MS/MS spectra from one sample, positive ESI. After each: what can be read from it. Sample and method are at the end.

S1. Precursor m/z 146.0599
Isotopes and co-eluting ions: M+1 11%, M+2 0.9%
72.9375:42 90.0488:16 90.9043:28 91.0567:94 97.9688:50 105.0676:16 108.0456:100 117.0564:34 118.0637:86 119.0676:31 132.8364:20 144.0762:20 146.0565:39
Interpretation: The ion is C9H8NO+. This scan alone may not settle the call. Much of the strong signal is not assigned to this ion. Retention time: 1.6 min. Energy setting: 15.

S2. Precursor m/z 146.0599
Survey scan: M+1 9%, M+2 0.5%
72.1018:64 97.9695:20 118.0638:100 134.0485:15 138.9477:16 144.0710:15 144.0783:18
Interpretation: The ion is C9H8NO+. This scan alone may not settle the call. Retention time: 1.7 min. Energy setting: 15.

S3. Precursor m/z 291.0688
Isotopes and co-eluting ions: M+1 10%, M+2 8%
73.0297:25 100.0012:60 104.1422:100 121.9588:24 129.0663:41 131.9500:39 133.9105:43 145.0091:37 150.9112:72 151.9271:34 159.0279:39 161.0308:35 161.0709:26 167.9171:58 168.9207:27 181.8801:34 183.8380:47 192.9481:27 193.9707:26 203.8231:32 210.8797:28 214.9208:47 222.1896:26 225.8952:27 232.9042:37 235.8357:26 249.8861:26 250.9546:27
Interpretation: The ion is C10H12N4NaO5+. This scan alone may not settle the call. Much of the strong signal is not assigned to this ion. Retention time: 1.8 min. Energy setting: 15.

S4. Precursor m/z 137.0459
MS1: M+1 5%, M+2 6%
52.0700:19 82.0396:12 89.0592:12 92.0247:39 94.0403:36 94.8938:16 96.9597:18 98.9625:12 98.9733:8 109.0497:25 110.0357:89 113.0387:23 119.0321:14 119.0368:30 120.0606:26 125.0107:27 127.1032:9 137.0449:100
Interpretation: Mass differences fit H2O to 119.0368, HCN to 110.0357, HNCO to 94.0403, CH3NO to 92.0247. Formula: undetermined. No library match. Retention time: 1.8 min. Energy setting: 15.

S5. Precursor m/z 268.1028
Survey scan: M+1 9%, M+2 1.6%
92.0246:6[C4H2N3+] 92.0497:8[C6H6N+] 106.0655:14[C7H8N+] 109.9698:6 110.0595:9[C6H8NO+] 119.0357:13[C5H3N4+] 119.0487:8 135.1187:6 136.0621:100[C5H6N5+] 137.0392:6 148.0727:6 149.9063:7 150.0550:11[C8H8NO2+] 150.9159:7 155.9676:9 165.9838:10 167.8679:10 186.8838:8 190.0518:6 191.9655:8 192.8545:6 192.8706:9 195.1109:6 195.1542:6 199.8707:7 210.1207:9 243.1194:8 264.7954:6
Interpretation: [M+H]+ of C10H13N5O4; a weak lead is Adenosine, Nc1ncnc2c1ncn2C1OC(CO)C(O)C1O or something close to it. Likely class: Purine nucleosides. Retention time: 1.8 min. Energy setting: 15.
Candidates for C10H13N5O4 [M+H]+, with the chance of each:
Adenosine, Nc1ncnc2c1ncn2C1OC(CO)C(O)C1O, p=0.11
2-(hydroxymethyl)-5-(2-imino-1H-purin-9-yl)oxolane-3,4-diol, N=c1nc2c(c[nH]1)ncn2C1OC(CO)C(O)C1O, p=0.04
none of these, p=0.85

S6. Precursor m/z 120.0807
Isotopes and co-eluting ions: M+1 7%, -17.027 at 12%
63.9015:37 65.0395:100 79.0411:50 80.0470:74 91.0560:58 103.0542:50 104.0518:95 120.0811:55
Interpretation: The ion is C8H10N+. This scan alone may not settle the call. Much of the strong signal is not assigned to this ion. Retention time: 2.0 min. Energy setting: 15.

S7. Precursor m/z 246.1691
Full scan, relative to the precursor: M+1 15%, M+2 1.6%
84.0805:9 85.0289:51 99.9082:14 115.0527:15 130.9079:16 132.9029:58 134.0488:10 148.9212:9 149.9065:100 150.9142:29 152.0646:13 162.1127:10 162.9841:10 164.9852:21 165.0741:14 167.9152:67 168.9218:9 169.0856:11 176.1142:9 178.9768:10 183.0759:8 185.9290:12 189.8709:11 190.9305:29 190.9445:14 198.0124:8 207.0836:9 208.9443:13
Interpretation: Tentative composition C12H24NO4+. This scan alone may not settle the call. Much of the strong signal is not assigned to this ion. Retention time: 2.2 min. Energy setting: 15.

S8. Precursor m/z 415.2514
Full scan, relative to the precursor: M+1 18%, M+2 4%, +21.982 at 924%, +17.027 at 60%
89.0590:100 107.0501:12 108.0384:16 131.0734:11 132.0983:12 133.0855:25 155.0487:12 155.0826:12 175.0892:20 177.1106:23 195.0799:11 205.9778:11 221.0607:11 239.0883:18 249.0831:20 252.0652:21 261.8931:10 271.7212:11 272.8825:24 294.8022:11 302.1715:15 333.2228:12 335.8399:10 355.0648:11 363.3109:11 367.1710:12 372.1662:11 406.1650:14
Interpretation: Tentatively Nonaethylene glycol, OCCOCCOCCOCCOCCOCCOCCOCCOCCO (C18H38O10, [M+H]+). Much of the strong signal is not assigned to this ion. Retention time: 2.4 min. Energy setting: 15.

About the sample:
Instrument: Waters SYNAPT G2-S
